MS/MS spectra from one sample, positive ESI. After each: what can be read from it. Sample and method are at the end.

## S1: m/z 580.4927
strong (>30%): 76.0396 [C2H6NO2+] 336.2381
medium (5-30%): 439.3385 184.0727 [C9H12O4+•] 109.1011 [C8H13+] 83.0857 [C6H11+] 95.0856 [C7H11+] 97.1012 [C7H13+] 322.2216 354.2476
-> Ion formula probably C35H66NO5+. This ion alone may not settle the call. (p = 0.62). Eluted at 25.2 min.

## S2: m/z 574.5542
strong (>30%): 318.3138 [C22H40N+]
medium (5-30%): 336.3241 306.3138 [C21H40N+] 250.2517 [C17H32N+] 334.2211 333.2266
weak (<5%): 251.2551 332.2236
-> A weak lead: Cer 38:2;O2, C38H73NO3, [M+H-H2O]+. (p = 0.65). Eluted at 25.2 min.

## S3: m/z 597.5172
strong (>30%): 115.0863 [C5H11N2O+] 70.0655 [C4H8N+]
medium (5-30%): 130.0493 [C5H8NO3+] 337.2827 355.2929 129.0653 [C5H9N2O2+] 338.2674 [C20H36NO3+] 84.0444 [C4H6NO+] 147.0755 [C5H11N2O3+] 74.0966 [C4H12N+]
-> C35H69N2O5+; most likely C35H68N2O5 as [M+H]+. No structure assigned. Class: Carboxylic acids and derivatives. (p = 0.95). Eluted at 25.2 min.
Structure candidates for C35H68N2O5 [M+H]+, most likely first: CCCCCCCCCCCCC(CC(=O)NC(CCCN)C(=O)O)OC(=O)CCCCCCCCCCCC(C)C (in silico) 0.10; CC(C)CCCCCCCCCCCC(=O)OC(CCCCCCCCCC(C)C)CC(=O)NC(CCCN)C(=O)O (in silico) 0.05; CCCCCCCCCCCCCCC(=O)OC(CCCCCCC)CCCCCCC(=O)NC(CCCN)C(=O)O 0.03; 5-amino-2-(9-undecanoyloxynonadecanoylamino)pentanoic acid, CCCCCCCCCCC(=O)OC(CCCCCCCCCC)CCCCCCCC(=O)NC(CCCN)C(=O)O 0.03; something else 0.79

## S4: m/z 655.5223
strong (>30%): 129.1017 [C6H13N2O+] 145.0601 [C5H9N2O3+] 115.0863 [C5H11N2O+] 397.3408 [C23H45N2O3+] 84.0809 [C5H10N+] 106.0496 [C3H8NO3+] 251.2354 280.2626 [C18H34NO+] 147.1118 [C6H15N2O2+]
medium (5-30%): 308.2567 [C19H34NO2+]
-> [M+H]+ of C37H70N2O7; a weak lead is CC(C)CCCCCCCCCCCC(=O)OC(CCCCCCCCCCCC(C)C)CC(=O)NCC(=O)NC(CO)C(=O)O or something close to it. Class: Carboxylic acids and derivatives. (p = 0.52). Eluted at 25.2 min.
Structure candidates for C37H70N2O7 [M+H]+, most likely first: CC(C)CCCCCCCCCCCC(=O)OC(CCCCCCCCCCCC(C)C)CC(=O)NCC(=O)NC(CO)C(=O)O 0.07; NAGlySer 15:0/17:0, CCCCCCCCCCCCCCC(=O)OC(CCCCCCCC)CCCCCCCC(=O)NCC(=O)NC(CO)C(=O)O 0.04; something else 0.89

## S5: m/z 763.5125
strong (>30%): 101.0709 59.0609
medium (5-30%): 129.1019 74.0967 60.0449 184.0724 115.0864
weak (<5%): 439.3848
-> Low-mass fragments fit 129.1019 C6H13N2O+, 115.0864 C5H11N2O+, 101.0709 C4H9N2O+, 74.0967 C4H12N+, 60.0449 C2H6NO+. Eluted at 25.3 min.

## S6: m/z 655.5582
strong (>30%): 129.1018 [C6H13N2O+] 145.0602 [C5H9N2O3+] 115.0864 [C5H11N2O+] 397.3412 [C23H45N2O3+] 84.0810 [C5H10N+] 106.0497 [C3H8NO3+] 280.2625 [C18H34NO+] 251.2357 [C17H31O+]
medium (5-30%): 308.2579 [C19H34NO2+] 147.1117 [C6H15N2O2+]
-> Ion formula probably C38H75N2O6+. This ion alone may not settle the call. (p = 0.67). Eluted at 25.3 min.

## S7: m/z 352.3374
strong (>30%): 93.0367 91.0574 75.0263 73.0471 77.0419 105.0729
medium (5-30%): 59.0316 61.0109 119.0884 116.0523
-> No annotation. Eluted at 25.3 min.

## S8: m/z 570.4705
strong (>30%): 76.0396 [C2H6NO2+]
medium (5-30%): 312.2517 [C18H34NO3+] 123.1166 [C9H15+] 83.0858 [C6H11+] 97.1011 [C7H13+] 81.0702 [C6H9+] 135.1164 [C10H15+] 298.2358 163.1473 [C12H19+] 109.1013 [C8H13+]
-> C33H64NO6+; most likely C33H63NO6 as [M+H]+. No structure assigned. Class: Carboxylic acids and derivatives. (p = 0.80). Eluted at 25.3 min.

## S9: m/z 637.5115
strong (>30%): 129.1018 [C6H13N2O+] 496.4423 637.5126 [C37H69N2O6+ (precursor)]
medium (5-30%): 84.0810 [C5H10N+] 437.3717 [C26H49N2O3+] 355.2574 [C19H35N2O4+] 337.2468 [C19H33N2O3+] 147.1121 [C6H15N2O2+] 419.3611 [C26H47N2O2+] 95.0856 [C7H11+]
-> C37H69N2O6+; most likely C37H68N2O6 as [M+H]+. No structure assigned. (p = 0.76). Eluted at 25.3 min.

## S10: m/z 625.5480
strong (>30%): 115.0863 [C5H11N2O+]
medium (5-30%): 70.0655 [C4H8N+] 365.3145 [C22H41N2O2+] 145.0601 [C5H9N2O3+] 383.3253 [C22H43N2O3+] 252.2312 [C16H30NO+] 366.2982 [C22H40NO3+] 347.3046 106.0497 [C3H8NO3+] 280.2259 [C17H30NO2+]
-> C37H73N2O5+; most likely C37H72N2O5 as [M+H]+. No structure assigned. Class: Carboxylic acids and derivatives. (p = 0.97). Eluted at 25.3 min.
Structure candidates for C37H72N2O5 [M+H]+, most likely first: Ornithine-containing lipid, CC(C)CCCCCCCCCCCC(=O)OC(CCCCCCCCCCCC(C)C)CC(=O)NC(CCCN)C(=O)O 0.15; CCCCCCCCCCCCCCC(CC(=O)NC(CCCN)C(=O)O)OC(=O)CCCCCCCCCCCC(C)C (in silico) 0.06; CCCCCCCCCCCCCCC(=O)OC(CCCCCCCCCCCCCC)CC(=O)NC(CCCN)C(=O)O (in silico) 0.03; something else 0.76

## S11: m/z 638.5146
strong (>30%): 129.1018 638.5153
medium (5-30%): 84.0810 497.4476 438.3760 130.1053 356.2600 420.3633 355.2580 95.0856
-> Ion formula probably C37H69N2O6+. The selected precursor is its M+1 isotope peak. (p = 0.74). Eluted at 25.3 min.

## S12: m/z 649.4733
strong (>30%): 649.4741 [C35H66N2NaO7+ (precursor)]
medium (5-30%): 562.4417 [C32H61NNaO5+] 421.2654 [C21H38N2NaO5+] 332.2239 [C23H28N2+•] 631.4630 [C35H64N2NaO6+] 250.2520 [C17H32N+]
weak (<5%): 128.0314 [C3H7NNaO3+] 544.4317 [C32H59NNaO4+] 184.0724 334.2336 [C18H33NNaO3+]
-> [M+Na]+ of C35H66N2O7; a weak lead is CCCCCCCCCCCCCCCCCC(=O)OC(CCCCC)CCCCCC(=O)NCC(=O)NC(CO)C(=O)O or something close to it. Class: Carboxylic acids and derivatives. This ion alone may not settle the call. (p = 0.51). Eluted at 25.3 min.

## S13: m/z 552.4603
strong (>30%): 76.0396 [C2H6NO2+] 496.2669 440.2045 95.0854 [C7H11+]
medium (5-30%): 81.0701 [C6H9+] 384.1425 83.0856 [C6H11+] 57.0703 [C4H9+] 109.1008 [C8H13+] 97.1011 [C7H13+]
-> C33H62NO5+; most likely C33H61NO5 as [M+H]+. No structure assigned. Class: Carboxylic acids and derivatives. (p = 0.95). Eluted at 25.3 min.
Structure candidates for C33H61NO5 [M+H]+, most likely first: CC(C)CCCCCCCC=CCCC(=O)OC(CCCCCCCCCCC(C)C)CC(=O)NCC(=O)O 0.18; 2-[8-[(Z)-pentadec-9-enoyl]oxyhexadecanoylamino]acetic acid, CCCCCC=CCCCCCCCC(=O)OC(CCCCCCCC)CCCCCCC(=O)NCC(=O)O 0.06; 2-[8-[(Z)-hexadec-9-enoyl]oxypentadecanoylamino]acetic acid, CCCCCCC=CCCCCCCCC(=O)OC(CCCCCCC)CCCCCCC(=O)NCC(=O)O 0.03; something else 0.73

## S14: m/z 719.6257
strong (>30%): 129.1018 [C6H13N2O+] 437.3720 [C26H49N2O3+]
medium (5-30%): 84.0810 [C5H10N+] 719.6261 [C44H83N2O5+ (precursor)] 419.3616 [C26H47N2O2+] 455.3821 [C26H51N2O4+] 401.3509 [C26H45N2O+] 406.3295 [C25H44NO3+] 147.1121 [C6H15N2O2+] 116.0703 [C5H10NO2+]
-> [M+H]+ of C44H82N2O5; a weak lead is CCCCCCCC=CCCCCCCCC(=O)OC(CCCC=CCCCCCCCC)CCCCCCCC(=O)NC(CCCN)C(=O)O or something close to it. Class: Carboxylic acids and derivatives. (p = 0.52). Eluted at 25.4 min.

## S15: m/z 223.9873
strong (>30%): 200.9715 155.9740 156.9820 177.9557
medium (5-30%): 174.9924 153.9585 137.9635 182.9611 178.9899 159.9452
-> Likely inorganic or metal-containing ion. (p = 0.80). Eluted at 25.4 min.

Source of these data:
Source: Leeuwenhoekiella aequorea
Instrument: Q Exactive Plus
Study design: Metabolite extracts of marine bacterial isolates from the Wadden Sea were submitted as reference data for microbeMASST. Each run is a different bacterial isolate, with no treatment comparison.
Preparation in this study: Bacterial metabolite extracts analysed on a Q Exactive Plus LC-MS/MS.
This injection: setting: Wadden Sea isolate; material: bacterial metabolite extract
Dataset: microbeMASST submission MPI Bremen
